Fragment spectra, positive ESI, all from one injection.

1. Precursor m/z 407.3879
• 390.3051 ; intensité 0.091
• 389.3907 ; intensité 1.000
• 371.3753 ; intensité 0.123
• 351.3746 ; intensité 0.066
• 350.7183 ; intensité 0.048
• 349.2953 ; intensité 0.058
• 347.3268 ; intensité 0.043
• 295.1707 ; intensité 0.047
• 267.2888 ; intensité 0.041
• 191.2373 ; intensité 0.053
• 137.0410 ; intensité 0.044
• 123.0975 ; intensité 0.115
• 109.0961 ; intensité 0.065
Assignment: Tentative composition C27H51O2+. This scan alone may not settle the call. Much of the strong signal is not assigned to this ion. RT = 26.5 min

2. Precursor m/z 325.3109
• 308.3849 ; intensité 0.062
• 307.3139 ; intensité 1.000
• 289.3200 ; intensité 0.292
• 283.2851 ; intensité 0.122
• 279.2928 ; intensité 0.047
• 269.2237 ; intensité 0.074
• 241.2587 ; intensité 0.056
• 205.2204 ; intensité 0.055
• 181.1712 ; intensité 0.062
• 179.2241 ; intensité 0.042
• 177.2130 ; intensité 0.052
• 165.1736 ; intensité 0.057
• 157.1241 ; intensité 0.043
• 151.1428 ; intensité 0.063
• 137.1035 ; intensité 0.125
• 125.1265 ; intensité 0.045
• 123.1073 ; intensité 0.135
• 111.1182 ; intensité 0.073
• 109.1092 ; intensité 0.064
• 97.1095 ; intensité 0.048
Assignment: Ion formula C21H41O2+; adduct and structure open. This scan alone may not settle the call. Much of the strong signal is not assigned to this ion. RT = 26.6 min

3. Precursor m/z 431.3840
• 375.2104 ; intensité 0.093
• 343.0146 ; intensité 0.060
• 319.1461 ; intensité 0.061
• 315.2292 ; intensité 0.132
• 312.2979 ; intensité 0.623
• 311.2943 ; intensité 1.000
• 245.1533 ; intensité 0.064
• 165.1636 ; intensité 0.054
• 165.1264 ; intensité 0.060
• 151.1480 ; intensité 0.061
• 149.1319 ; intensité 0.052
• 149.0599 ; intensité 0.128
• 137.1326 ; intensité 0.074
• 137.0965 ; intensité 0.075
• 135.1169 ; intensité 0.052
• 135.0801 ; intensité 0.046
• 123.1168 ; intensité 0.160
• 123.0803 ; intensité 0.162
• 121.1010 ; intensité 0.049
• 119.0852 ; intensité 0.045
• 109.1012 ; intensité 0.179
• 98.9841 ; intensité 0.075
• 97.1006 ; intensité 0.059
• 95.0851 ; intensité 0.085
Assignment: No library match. No confident formula. Fragments with one fitting formula: 165.1636 C12H21+, 151.1480 C11H19+, 149.1319 C11H17+, 137.1326 C10H17+, 137.0965 C9H13O+, 135.1169 C10H15+, 123.1168 C9H15+, 123.0803 C8H11O+, 109.1012 C8H13+, 97.1006 C7H13+, 95.0851 C7H11+. RT = 26.7 min

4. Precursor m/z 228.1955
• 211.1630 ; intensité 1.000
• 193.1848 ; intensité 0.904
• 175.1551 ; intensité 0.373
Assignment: Ion formula C13H26NO2+; adduct and structure open. Much of the strong signal is not assigned to this ion. RT = 26.8 min

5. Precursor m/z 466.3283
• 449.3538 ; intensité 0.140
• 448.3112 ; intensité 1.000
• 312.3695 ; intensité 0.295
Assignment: Ion formula C23H49NO6P+; adduct and structure open. This scan alone may not settle the call. RT = 26.8 min

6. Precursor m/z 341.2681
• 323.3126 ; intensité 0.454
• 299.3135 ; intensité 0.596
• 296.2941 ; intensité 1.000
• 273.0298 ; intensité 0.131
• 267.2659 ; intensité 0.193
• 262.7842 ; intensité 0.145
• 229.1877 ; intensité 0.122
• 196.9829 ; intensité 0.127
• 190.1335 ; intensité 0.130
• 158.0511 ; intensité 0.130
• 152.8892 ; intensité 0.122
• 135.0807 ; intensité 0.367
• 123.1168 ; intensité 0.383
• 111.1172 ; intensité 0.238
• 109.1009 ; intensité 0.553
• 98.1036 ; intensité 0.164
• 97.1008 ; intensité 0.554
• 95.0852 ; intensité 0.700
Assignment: Tentative composition C20H37O4+. Another ion of the same compound would help confirm this. RT = 27.0 min

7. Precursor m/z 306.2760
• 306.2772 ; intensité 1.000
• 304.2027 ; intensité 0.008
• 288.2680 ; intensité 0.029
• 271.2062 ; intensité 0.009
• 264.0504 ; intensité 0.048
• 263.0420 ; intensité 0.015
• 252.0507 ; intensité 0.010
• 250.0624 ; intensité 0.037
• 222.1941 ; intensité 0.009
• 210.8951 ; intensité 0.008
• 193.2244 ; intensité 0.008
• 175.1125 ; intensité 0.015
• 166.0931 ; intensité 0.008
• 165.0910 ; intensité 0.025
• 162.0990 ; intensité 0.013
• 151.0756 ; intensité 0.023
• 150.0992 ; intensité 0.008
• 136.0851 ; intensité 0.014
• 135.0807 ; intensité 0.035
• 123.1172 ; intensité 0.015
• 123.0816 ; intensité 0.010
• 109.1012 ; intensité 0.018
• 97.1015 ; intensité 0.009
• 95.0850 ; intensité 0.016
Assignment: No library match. No confident formula. Fragments with one fitting formula: 97.1015 C7H13+, 95.0850 C7H11+. RT = 27.2 min

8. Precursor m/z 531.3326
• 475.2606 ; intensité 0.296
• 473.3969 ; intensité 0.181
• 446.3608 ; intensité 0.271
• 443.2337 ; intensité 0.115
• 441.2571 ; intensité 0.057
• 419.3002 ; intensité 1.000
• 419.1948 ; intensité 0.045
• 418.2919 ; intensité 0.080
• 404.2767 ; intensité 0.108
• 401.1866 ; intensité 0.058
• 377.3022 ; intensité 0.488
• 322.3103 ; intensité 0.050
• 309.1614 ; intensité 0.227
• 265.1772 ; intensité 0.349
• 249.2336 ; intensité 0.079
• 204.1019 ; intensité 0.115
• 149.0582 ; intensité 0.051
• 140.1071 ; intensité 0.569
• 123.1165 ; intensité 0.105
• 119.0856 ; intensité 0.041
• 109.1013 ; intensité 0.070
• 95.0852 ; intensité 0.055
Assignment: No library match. No confident formula. Fragments with one fitting formula: 140.1071 C8H14NO+, 123.1165 C9H15+, 109.1013 C8H13+, 95.0852 C7H11+. RT = 27.3 min

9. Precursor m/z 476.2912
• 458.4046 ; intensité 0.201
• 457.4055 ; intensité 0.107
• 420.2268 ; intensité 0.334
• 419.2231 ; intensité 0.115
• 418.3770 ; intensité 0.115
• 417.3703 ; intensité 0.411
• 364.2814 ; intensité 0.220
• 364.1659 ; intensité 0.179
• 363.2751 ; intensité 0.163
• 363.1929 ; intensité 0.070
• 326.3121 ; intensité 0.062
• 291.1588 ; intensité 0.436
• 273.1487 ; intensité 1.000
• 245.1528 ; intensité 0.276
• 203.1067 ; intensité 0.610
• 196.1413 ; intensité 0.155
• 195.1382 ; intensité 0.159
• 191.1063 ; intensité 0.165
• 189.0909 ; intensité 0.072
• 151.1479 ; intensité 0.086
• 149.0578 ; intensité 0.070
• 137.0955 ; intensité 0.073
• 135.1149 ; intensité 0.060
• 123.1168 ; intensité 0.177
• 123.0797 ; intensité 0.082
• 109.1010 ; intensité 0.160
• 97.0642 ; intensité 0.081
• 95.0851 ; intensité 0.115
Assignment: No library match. No confident formula. Fragments with one fitting formula: 151.1479 C11H19+, 123.1168 C9H15+, 109.1010 C8H13+, 95.0851 C7H11+. RT = 27.4 min

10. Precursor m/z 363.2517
• 363.2514 ; intensité 1.000 [C20H36NaO4+ (precursor)]
• 345.3153 ; intensité 0.085
• 307.1097 ; intensité 0.144
• 305.2839 ; intensité 0.034
• 251.1980 ; intensité 0.691 [C14H28NaO2+]
• 251.1256 ; intensité 0.714 [C12H20NaO4+]
• 251.0470 ; intensité 0.132
• 195.1389 ; intensité 0.045 [C12H19O2+]
• 167.1069 ; intensité 0.043 [C10H15O2+]
• 163.1492 ; intensité 0.041 [C12H19+]
• 153.0916 ; intensité 0.051 [C9H13O2+]
• 151.1482 ; intensité 0.043 [C11H19+]
• 151.1118 ; intensité 0.052 [C10H15O+]
• 149.1328 ; intensité 0.041 [C11H17+]
• 149.0235 ; intensité 0.250
• 139.0747 ; intensité 0.032 [C8H11O2+]
• 139.0003 ; intensité 0.199 [C4H4NaO4+]
• 137.1332 ; intensité 0.060 [C10H17+]
• 137.0966 ; intensité 0.045 [C9H13O+]
• 135.1168 ; intensité 0.056 [C10H15+]
• 123.1168 ; intensité 0.113 [C9H15+]
• 123.0804 ; intensité 0.035 [C8H11O+]
• 121.1013 ; intensité 0.053 [C9H13+]
• 111.1168 ; intensité 0.047 [C8H15+]
• 109.1012 ; intensité 0.107 [C8H13+]
• 107.0854 ; intensité 0.035 [C8H11+]
• 97.1009 ; intensité 0.070 [C7H13+]
• 95.0854 ; intensité 0.090 [C7H11+]
Assignment: [M+Na]+ of C20H36O4; a weak lead is Bis(2-ethylhexyl), CCCCC(CC)COC(=O)C=CC(=O)OCC(CC)CCCC or something close to it. Likely class: Fatty Acyls. (p = 0.70). RT = 27.5 min.
Structure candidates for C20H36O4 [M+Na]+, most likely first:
  Bis(2-ethylhexyl), CCCCC(CC)COC(=O)C=CC(=O)OCC(CC)CCCC (35%)
  2-Butenedioic acid (2Z)-, dioctyl ester, CCCCCCCCOC(=O)C=CC(=O)OCCCCCCCC (7%)
  bis(6-methylheptyl) (Z)-but-2-enedioate, CC(C)CCCCCOC(=O)C=CC(=O)OCCCCCC(C)C (3%)
  something else (55%)

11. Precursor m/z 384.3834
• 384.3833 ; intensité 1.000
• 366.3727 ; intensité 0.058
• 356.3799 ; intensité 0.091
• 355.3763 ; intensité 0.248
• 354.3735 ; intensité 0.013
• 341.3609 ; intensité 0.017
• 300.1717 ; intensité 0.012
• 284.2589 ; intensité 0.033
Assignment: Tentative composition C24H50NO2+. RT = 27.7 min

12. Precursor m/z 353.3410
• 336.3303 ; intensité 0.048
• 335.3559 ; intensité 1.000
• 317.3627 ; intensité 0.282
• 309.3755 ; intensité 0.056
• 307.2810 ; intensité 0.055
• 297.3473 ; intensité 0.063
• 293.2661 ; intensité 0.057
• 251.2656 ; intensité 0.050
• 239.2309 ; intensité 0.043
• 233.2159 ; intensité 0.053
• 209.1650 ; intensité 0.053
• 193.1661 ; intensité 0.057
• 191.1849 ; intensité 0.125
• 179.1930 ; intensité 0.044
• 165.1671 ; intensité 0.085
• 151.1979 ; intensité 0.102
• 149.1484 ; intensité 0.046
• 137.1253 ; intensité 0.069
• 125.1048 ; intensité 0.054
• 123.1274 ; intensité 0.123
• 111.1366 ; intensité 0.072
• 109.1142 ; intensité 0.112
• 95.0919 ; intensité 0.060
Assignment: Ion formula C23H45O2+; adduct and structure open. This scan alone may not settle the call. Much of the strong signal is not assigned to this ion. RT = 27.8 min

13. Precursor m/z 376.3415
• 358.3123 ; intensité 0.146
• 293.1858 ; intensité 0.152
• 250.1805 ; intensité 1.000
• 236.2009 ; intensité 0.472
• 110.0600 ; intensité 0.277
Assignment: Tentative composition C21H46NO4+. Another ion of the same compound would help confirm this. RT = 27.8 min

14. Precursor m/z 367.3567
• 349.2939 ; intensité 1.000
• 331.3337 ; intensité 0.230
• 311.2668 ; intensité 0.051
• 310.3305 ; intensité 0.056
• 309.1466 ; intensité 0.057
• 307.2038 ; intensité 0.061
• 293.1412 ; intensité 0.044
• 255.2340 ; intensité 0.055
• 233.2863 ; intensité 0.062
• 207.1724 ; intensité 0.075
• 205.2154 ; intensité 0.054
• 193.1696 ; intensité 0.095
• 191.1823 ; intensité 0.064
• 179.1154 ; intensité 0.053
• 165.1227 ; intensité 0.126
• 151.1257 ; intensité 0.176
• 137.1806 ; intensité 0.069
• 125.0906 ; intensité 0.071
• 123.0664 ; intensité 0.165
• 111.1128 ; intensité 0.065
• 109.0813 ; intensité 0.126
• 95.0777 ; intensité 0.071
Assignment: Tentative composition C24H47O2+. Much of the strong signal is not assigned to this ion. RT = 28.0 min

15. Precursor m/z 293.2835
• 293.2843 ; intensité 0.042 [C20H37O+ (precursor)]
• 275.2723 ; intensité 1.000 [C20H35+]
• 235.2764 ; intensité 0.056
• 209.1894 ; intensité 0.044 [C14H25O+]
• 205.2385 ; intensité 0.056
• 191.1894 ; intensité 0.285
• 181.2197 ; intensité 0.042
• 179.2285 ; intensité 0.053
• 177.2004 ; intensité 0.061
• 167.1459 ; intensité 0.270
• 163.1922 ; intensité 0.058
• 149.1773 ; intensité 0.072
• 123.1582 ; intensité 0.165
• 111.1462 ; intensité 0.062
• 109.0893 ; intensité 0.121
• 71.0917 ; intensité 0.045
Assignment: Tentative composition C20H37O+. (p = 0.83). RT = 28.3 min.
Structure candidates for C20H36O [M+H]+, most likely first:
  4,8,12,15,15-pentamethyltricyclo[9.3.1.03,8]pentadecan-9-ol, CC1CCC2CC3C(C)CCCC3(C)C(O)CC1C2(C)C (4%)
  CCC(C)CCC1(C)C2=CCCC(C)C2(C)C(O)CC1C (4%)
  CC(=CCO)CCC1C(C)CCC2C(C)(C)CCCC12C (3%)
  something else (89%)

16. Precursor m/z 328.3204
• 328.3224 ; intensité 1.000 [C20H42NO2+ (precursor)]
• 311.2945 ; intensité 0.610 [C20H39O2+]
• 310.3107 ; intensité 0.295 [C20H40NO+]
• 300.3265 ; intensité 0.045 [C19H42NO+]
• 298.3107 ; intensité 0.089 [C19H40NO+]
• 267.2686 ; intensité 0.054 [C18H35O+]
• 212.2375 ; intensité 0.069 [C14H30N+]
• 156.1750 ; intensité 0.066 [C10H22N+]
• 123.1170 ; intensité 0.038 [C9H15+]
• 111.1167 ; intensité 0.031 [C8H15+]
• 109.1012 ; intensité 0.044 [C8H13+]
• 97.1010 ; intensité 0.042 [C7H13+]
• 95.0853 ; intensité 0.076 [C7H11+]
Assignment: [M+H]+ of C20H41NO2; a weak lead is NAE 18:0, CCCCCCCCCCCCCCCCCC(=O)NCCO or something close to it. Likely class: Organonitrogen compounds. (p = 0.69). RT = 28.4 min.
Structure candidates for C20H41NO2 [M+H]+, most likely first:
  NAE 18:0, CCCCCCCCCCCCCCCCCC(=O)NCCO (69%)
  something else (31%)

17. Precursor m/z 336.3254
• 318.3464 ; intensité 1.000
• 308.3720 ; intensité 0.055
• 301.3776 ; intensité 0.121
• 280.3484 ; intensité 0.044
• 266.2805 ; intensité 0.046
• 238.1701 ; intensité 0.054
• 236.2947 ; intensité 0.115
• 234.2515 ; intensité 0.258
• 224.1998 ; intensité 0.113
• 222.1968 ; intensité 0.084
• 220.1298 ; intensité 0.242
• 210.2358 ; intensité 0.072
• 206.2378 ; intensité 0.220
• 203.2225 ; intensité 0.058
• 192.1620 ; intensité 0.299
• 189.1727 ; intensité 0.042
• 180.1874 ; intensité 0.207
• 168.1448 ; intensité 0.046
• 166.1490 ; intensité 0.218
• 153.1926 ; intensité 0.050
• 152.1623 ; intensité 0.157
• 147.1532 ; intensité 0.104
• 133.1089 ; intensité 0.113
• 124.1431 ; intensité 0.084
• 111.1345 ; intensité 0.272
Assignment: Ion formula C22H42NO+; adduct and structure open. This scan alone may not settle the call. Much of the strong signal is not assigned to this ion. RT = 28.4 min

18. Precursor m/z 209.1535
• 209.1538 ; intensité 1.000 [C13H21O2+ (precursor)]
• 191.1433 ; intensité 0.158 [C13H19O+]
• 182.1905 ; intensité 0.037
• 173.1325 ; intensité 0.174 [C13H17+]
• 166.1228 ; intensité 0.021
• 163.1483 ; intensité 0.070 [C12H19+]
• 153.0909 ; intensité 0.016 [C9H13O2+]
• 149.1326 ; intensité 0.095 [C11H17+]
• 149.0956 ; intensité 0.024 [C10H13O+]
• 149.0234 ; intensité 0.049
• 147.1170 ; intensité 0.041 [C11H15+]
• 145.1019 ; intensité 0.013 [C11H13+]
• 139.1232 ; intensité 0.026
• 135.1168 ; intensité 0.015 [C10H15+]
• 135.0806 ; intensité 0.020 [C9H11O+]
• 133.1008 ; intensité 0.024 [C10H13+]
• 131.0856 ; intensité 0.043 [C10H11+]
• 125.0961 ; intensité 0.015 [C8H13O+]
• 121.1010 ; intensité 0.021 [C9H13+]
• 111.0804 ; intensité 0.022 [C7H11O+]
• 109.1011 ; intensité 0.054 [C8H13+]
• 109.0646 ; intensité 0.018 [C7H9O+]
• 107.0855 ; intensité 0.076 [C8H11+]
• 105.0697 ; intensité 0.013 [C8H9+]
• 100.1118 ; intensité 0.047
• 97.0645 ; intensité 0.027 [C6H9O+]
• 95.0853 ; intensité 0.140 [C7H11+]
• 93.0696 ; intensité 0.039 [C7H9+]
Assignment: C13H21O2+; most likely C13H20O2 as [M+H]+. No structure assigned. (p = 0.75). RT = 28.5 min

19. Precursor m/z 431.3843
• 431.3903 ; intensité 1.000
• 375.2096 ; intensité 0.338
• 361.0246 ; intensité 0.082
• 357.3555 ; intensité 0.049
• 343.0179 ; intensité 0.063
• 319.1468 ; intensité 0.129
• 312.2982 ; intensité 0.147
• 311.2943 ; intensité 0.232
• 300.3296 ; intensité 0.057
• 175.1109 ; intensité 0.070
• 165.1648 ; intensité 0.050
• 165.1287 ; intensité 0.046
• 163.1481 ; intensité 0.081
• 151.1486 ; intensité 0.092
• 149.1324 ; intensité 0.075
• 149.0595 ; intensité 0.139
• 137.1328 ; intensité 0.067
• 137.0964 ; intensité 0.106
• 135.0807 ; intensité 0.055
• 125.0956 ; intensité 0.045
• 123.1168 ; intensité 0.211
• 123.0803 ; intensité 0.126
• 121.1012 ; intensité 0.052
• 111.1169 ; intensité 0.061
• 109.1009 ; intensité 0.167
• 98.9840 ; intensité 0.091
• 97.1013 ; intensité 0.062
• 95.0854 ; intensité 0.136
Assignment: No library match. No confident formula. Fragments with one fitting formula: 163.1481 C12H19+, 151.1486 C11H19+, 149.1324 C11H17+, 137.1328 C10H17+, 137.0964 C9H13O+, 135.0807 C9H11O+, 123.1168 C9H15+, 123.0803 C8H11O+, 121.1012 C9H13+, 111.1169 C8H15+, 109.1009 C8H13+, 97.1013 C7H13+, 95.0854 C7H11+. RT = 28.5 min

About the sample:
Sample origin: Homo sapiens
Instrument: LTQ Orbitrap Velos
Extract: MPLEx chloroform phase (lipids)
Treatment: icMERS-CoV infection
Method: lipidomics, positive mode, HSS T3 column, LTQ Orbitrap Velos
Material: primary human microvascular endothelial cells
Time: 36 h
Study: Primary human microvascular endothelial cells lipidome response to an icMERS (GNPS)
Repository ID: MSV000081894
